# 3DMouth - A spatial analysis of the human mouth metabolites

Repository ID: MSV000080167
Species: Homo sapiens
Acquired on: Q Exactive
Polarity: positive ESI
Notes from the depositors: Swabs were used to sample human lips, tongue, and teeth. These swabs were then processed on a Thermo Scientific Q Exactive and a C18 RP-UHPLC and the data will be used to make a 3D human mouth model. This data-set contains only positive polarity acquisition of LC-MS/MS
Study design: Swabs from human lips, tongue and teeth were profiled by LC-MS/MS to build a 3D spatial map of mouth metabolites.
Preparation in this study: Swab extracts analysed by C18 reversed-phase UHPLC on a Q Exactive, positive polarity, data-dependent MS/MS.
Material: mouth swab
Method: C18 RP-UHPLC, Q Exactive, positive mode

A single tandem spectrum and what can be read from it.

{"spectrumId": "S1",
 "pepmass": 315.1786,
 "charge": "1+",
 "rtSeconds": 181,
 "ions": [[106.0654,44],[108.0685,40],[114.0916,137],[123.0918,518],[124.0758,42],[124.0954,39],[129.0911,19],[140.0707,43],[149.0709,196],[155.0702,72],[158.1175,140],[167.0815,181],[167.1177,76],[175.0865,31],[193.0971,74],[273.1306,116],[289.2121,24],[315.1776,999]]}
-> The ion is C14H28NaO6+. Another ion of the same compound would help confirm this. Much of the strong signal is not assigned to this ion.
